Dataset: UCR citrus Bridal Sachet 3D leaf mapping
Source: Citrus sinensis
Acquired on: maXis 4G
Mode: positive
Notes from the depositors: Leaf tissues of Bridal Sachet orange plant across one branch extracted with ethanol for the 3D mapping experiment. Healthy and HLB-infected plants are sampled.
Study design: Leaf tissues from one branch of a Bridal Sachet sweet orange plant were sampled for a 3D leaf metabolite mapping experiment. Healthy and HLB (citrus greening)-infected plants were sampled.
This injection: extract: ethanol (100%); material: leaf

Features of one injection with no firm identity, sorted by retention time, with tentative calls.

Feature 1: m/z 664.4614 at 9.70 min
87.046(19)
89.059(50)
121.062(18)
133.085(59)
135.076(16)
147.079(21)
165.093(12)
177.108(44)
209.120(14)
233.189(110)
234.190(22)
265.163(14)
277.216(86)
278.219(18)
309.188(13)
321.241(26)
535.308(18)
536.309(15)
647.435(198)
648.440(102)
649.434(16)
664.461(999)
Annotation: Fragment formulas: 647.435 C34H63O11+, 277.216 C18H29O2+, 233.189 C16H25O+. Tentatively Oxtoxynol-10, CC(C)(C)CC(C)(C)c1ccc(OCCOCCOCCOCCOCCOCCOCCOCCOCCOCCO)cc1 (C34H62O11, [M+NH4]+).
Structure candidates for C34H62O11 [M+NH4]+, most likely first: Oxtoxynol-10, CC(C)(C)CC(C)(C)c1ccc(OCCOCCOCCOCCOCCOCCOCCOCCOCCOCCO)cc1, p=59% | CCCCCCCCc1ccc(OCCOCCOCCOCCOCCOCCOCCOCCOCCOCCO)cc1, p=10% | CCCCCC(C)(C)c1ccc(OCCOCCOCCOCCOCCOCCOCCOCCOCCOCCO)cc1, p=4% | something else, p=27%

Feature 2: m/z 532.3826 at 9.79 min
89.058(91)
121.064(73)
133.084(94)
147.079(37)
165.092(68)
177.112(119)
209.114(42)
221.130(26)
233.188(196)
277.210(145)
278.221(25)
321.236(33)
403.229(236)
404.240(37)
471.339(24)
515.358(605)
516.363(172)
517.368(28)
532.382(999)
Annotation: Fragment formulas: 515.358 C28H51O8+, 403.229 C20H35O8+, 233.188 C16H25O+, 121.064 C8H9O+. Likely CC(C)(C)CC(C)(C)c1ccc(OCCOCCOCCOCCOCCOCCOCCO)cc1 (C28H50O8, [M+NH4]+). Likely class: Benzene and substituted derivatives.
Structure candidates for C28H50O8 [M+NH4]+, most likely first: CC(C)(C)CC(C)(C)c1ccc(OCCOCCOCCOCCOCCOCCOCCO)cc1, p=75% | CCCCCC(C)(C)c1ccc(OCCOCCOCCOCCOCCOCCOCCO)cc1, p=4% | something else, p=21%

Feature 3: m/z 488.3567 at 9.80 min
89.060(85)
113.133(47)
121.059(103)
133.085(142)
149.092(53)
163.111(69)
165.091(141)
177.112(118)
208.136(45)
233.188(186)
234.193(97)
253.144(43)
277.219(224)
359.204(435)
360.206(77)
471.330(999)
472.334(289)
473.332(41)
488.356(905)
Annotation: Likely CC(C)(C)CC(C)(C)c1ccc(OCCOCCOCCOCCOCCOCCO)cc1 (C26H46O7, [M+NH4]+). Likely class: Benzene and substituted derivatives.
Structure candidates for C26H46O7 [M+NH4]+, most likely first: CC(C)(C)CC(C)(C)c1ccc(OCCOCCOCCOCCOCCOCCO)cc1, p=74% | something else, p=26%

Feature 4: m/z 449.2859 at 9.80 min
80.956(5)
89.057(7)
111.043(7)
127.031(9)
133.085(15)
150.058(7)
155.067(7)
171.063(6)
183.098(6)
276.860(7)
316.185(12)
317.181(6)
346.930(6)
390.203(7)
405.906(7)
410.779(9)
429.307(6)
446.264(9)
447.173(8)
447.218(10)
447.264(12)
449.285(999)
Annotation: The ion is C24H42NaO6+. Another ion of the same compound would help confirm this.

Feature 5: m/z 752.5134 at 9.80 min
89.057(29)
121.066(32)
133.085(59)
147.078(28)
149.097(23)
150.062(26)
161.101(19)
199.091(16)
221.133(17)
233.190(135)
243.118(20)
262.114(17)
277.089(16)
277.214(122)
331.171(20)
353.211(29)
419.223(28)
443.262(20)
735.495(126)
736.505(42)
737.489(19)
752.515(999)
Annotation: Ion formula probably C38H74NO13+. This scan alone may not settle the call.
Structure candidates for C38H70O13 [M+NH4]+, most likely first: CC(C)(C)CC(C)(C)c1ccc(OCCOCCOCCOCCOCCOCCOCCOCCOCCOCCOCCOCCO)cc1, p=13% | CCCCCCCCc1ccc(OCCOCCOCCOCCOCCOCCOCCOCCOCCOCCOCCOCCO)cc1, p=9% | something else, p=78%

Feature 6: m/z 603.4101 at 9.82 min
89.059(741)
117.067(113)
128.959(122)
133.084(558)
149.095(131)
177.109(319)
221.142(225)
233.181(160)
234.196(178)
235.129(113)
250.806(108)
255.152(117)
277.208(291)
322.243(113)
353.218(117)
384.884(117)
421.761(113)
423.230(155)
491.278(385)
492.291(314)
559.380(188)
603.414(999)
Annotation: Ion formula probably C32H59O10+. This scan alone may not settle the call.

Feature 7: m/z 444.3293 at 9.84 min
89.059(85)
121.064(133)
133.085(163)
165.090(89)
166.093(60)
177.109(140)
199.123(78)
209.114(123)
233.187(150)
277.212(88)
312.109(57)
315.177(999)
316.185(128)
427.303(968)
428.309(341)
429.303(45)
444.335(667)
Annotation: Fragments: 427.303 C24H43O6+, 315.177 C16H27O6+, 233.187 C16H25O+. Likely CC(C)(C)CC(C)(C)c1ccc(OCCOCCOCCOCCOCCO)cc1 (C24H42O6, [M+NH4]+). Likely class: Benzene and substituted derivatives.
Structure candidates for C24H42O6 [M+NH4]+, most likely first: CC(C)(C)CC(C)(C)c1ccc(OCCOCCOCCOCCOCCO)cc1, p=73% | CCCCCC(C)(C)c1ccc(OCCOCCOCCOCCOCCO)cc1, p=5% | something else, p=22%

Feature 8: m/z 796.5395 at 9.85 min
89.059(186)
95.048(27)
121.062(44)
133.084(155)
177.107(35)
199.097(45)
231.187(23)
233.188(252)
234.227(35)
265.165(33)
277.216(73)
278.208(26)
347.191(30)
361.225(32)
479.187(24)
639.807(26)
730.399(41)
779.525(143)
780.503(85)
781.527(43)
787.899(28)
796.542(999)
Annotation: Ion formula probably C40H78NO14+. This scan alone may not settle the call.
Structure candidates for C40H74O14 [M+NH4]+, most likely first: CCCCCCCCc1ccc(OCCOCCOCCOCCOCCOCCOCCOCCOCCOCCOCCOCCOCCO)cc1, p=7% | Triton X-100.13, CC(C)(C)CC(C)(C)c1ccc(OCCOCCOCCOCCOCCOCCOCCOCCOCCOCCOCCOCCOCCO)cc1, p=5% | something else, p=88%

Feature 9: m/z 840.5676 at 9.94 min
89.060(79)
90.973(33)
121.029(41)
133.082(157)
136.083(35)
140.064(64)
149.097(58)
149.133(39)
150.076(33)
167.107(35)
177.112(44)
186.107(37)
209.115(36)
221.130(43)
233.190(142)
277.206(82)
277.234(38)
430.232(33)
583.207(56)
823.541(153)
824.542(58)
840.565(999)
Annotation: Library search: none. Formula: undetermined. Precursor loses NH3 to 823.541. Fragments with one fitting formula: 149.133 C11H17+, 89.060 C4H9O2+.

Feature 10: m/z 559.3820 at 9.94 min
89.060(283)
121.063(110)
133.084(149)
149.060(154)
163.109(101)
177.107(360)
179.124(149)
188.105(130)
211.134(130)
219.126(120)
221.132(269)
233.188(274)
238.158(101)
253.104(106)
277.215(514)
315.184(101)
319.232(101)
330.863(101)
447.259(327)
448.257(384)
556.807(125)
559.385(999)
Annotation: Ion formula probably C30H55O9+. This scan alone may not settle the call.

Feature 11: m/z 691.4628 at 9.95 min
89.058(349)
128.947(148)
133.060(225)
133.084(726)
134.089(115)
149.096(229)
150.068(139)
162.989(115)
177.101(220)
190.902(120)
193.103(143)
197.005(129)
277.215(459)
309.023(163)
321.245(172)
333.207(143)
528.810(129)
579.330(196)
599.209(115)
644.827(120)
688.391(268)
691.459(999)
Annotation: Main product ions: 277.215 C18H29O2+, 133.084 C6H13O3+, 89.058 C4H9O2+. Ion formula probably C36H67O12+.

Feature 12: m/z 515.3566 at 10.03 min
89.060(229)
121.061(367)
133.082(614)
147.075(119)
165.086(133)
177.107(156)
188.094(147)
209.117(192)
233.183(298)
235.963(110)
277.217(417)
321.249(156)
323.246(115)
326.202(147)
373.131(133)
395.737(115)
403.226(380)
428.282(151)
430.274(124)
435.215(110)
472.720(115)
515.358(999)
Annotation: Ion formula probably C28H51O8+. This scan alone may not settle the call. Some main peaks are unassigned, so the spectrum may be mixed.

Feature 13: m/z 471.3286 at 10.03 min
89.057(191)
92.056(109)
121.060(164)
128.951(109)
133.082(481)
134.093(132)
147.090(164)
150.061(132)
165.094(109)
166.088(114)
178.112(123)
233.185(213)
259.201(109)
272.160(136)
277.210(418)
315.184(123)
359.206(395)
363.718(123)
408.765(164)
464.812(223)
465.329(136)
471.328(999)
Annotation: Ion formula probably C26H47O7+. This scan alone may not settle the call. Some main peaks are unassigned, so the spectrum may be mixed.

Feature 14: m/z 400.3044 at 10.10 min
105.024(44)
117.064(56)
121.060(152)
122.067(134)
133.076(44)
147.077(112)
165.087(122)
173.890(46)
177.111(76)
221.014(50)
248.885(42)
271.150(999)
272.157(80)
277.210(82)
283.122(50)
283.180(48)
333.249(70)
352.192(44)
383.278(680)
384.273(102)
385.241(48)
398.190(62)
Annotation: The ion is C22H42NO5+. This scan alone may not settle the call. Some main peaks are unassigned, so the spectrum may be mixed.

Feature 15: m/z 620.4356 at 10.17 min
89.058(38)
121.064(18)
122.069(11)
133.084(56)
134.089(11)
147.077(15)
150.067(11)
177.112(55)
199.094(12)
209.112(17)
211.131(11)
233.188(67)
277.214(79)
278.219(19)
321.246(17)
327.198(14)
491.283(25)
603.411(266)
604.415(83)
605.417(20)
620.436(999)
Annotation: Fragment formulas: 603.411 C32H59O10+, 277.214 C18H29O2+. Tentatively Igepal CA, CC(C)(C)CC(C)(C)c1ccc(OCCOCCOCCOCCOCCOCCOCCOCCOCCO)cc1 (C32H58O10, [M+NH4]+). Likely class: Benzene and substituted derivatives.
Structure candidates for C32H58O10 [M+NH4]+, most likely first: Igepal CA, CC(C)(C)CC(C)(C)c1ccc(OCCOCCOCCOCCOCCOCCOCCOCCOCCO)cc1, p=58% | CCCCCCCCc1ccc(OCCOCCOCCOCCOCCOCCOCCOCCOCCO)cc1, p=13% | something else, p=29%

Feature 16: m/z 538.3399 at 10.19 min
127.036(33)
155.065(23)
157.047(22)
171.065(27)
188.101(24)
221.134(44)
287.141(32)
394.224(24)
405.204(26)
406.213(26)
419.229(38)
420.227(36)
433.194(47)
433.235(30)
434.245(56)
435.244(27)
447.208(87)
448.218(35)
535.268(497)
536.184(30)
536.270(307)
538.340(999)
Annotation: Reads as siloxane background ion. This scan alone may not settle the call.

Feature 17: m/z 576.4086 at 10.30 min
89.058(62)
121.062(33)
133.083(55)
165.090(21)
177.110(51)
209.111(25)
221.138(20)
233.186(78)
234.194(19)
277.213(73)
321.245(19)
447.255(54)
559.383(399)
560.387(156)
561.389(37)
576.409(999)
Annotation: Fragments: 559.383 C30H55O9+, 447.255 C22H39O9+, 277.213 C18H29O2+, 89.058 C4H9O2+. Likely Anapoe-X-114, CC(C)(C)CC(C)(C)c1ccc(OCCOCCOCCOCCOCCOCCOCCOCCO)cc1 (C30H54O9, [M+NH4]+). Likely class: Benzene and substituted derivatives.
Structure candidates for C30H54O9 [M+NH4]+, most likely first: Anapoe-X-114, CC(C)(C)CC(C)(C)c1ccc(OCCOCCOCCOCCOCCOCCOCCOCCO)cc1, p=74% | CCCCCCCCc1ccc(OCCOCCOCCOCCOCCOCCOCCOCCO)cc1, p=4% | something else, p=22%

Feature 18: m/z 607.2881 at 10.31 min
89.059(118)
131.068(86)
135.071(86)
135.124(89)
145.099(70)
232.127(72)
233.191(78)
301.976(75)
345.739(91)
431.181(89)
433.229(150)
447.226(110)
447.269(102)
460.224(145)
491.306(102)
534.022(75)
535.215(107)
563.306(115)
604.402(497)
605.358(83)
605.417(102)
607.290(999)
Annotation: Likely formula C36H38N4O5 ([M+H]+, ion C36H39N4O5+). Likely class: Tetrapyrroles and derivatives. This scan alone may not settle the call.

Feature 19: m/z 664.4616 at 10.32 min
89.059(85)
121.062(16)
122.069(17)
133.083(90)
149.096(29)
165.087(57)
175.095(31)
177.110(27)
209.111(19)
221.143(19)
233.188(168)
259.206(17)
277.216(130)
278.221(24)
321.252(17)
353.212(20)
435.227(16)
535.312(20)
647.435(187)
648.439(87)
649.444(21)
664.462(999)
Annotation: Fragment formulas: 647.435 C34H63O11+, 277.216 C18H29O2+, 233.188 C16H25O+, 175.095 C8H15O4+, 149.096 C10H13O+, 89.059 C4H9O2+. Tentatively Oxtoxynol-10, CC(C)(C)CC(C)(C)c1ccc(OCCOCCOCCOCCOCCOCCOCCOCCOCCOCCO)cc1 (C34H62O11, [M+NH4]+).
Structure candidates for C34H62O11 [M+NH4]+, most likely first: Oxtoxynol-10, CC(C)(C)CC(C)(C)c1ccc(OCCOCCOCCOCCOCCOCCOCCOCCOCCOCCO)cc1, p=58% | CCCCCCCCc1ccc(OCCOCCOCCOCCOCCOCCOCCOCCOCCOCCO)cc1, p=10% | CCCCCC(C)(C)c1ccc(OCCOCCOCCOCCOCCOCCOCCOCCOCCOCCO)cc1, p=4% | something else, p=28%

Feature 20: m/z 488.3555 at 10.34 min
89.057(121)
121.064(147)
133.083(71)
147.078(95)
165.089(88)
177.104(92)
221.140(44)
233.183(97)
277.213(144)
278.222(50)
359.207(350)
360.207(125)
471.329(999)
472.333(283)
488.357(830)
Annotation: Likely formula C26H46O7 ([M+NH4]+, ion C26H50NO7+). Likely class: Benzene and substituted derivatives. This scan alone may not settle the call.
Structure candidates for C26H46O7 [M+NH4]+, most likely first: CC(C)(C)CC(C)(C)c1ccc(OCCOCCOCCOCCOCCOCCO)cc1, p=47% | something else, p=53%

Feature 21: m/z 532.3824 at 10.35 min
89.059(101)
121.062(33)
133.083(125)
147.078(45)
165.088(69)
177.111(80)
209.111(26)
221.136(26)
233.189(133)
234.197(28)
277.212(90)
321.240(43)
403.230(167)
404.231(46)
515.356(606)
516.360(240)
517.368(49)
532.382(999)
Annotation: Assigned ions: 515.356 C28H51O8+, 403.230 C20H35O8+, 233.189 C16H25O+. Likely CC(C)(C)CC(C)(C)c1ccc(OCCOCCOCCOCCOCCOCCOCCO)cc1 (C28H50O8, [M+NH4]+). Likely class: Benzene and substituted derivatives.
Structure candidates for C28H50O8 [M+NH4]+, most likely first: CC(C)(C)CC(C)(C)c1ccc(OCCOCCOCCOCCOCCOCCOCCO)cc1, p=75% | CCCCCC(C)(C)c1ccc(OCCOCCOCCOCCOCCOCCOCCO)cc1, p=4% | something else, p=21%

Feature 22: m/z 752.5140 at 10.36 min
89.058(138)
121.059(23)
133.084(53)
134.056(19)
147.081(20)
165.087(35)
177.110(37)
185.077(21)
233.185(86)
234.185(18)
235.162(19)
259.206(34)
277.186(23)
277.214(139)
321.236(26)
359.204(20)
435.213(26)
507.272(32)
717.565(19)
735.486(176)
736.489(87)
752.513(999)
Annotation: Fragment formulas: 735.486 C38H71O13+, 277.214 C18H29O2+. Ion formula probably C38H74NO13+.
Structure candidates for C38H70O13 [M+NH4]+, most likely first: CC(C)(C)CC(C)(C)c1ccc(OCCOCCOCCOCCOCCOCCOCCOCCOCCOCCOCCOCCO)cc1, p=8% | CCCCCCCCc1ccc(OCCOCCOCCOCCOCCOCCOCCOCCOCCOCCOCCOCCO)cc1, p=8% | something else, p=84%
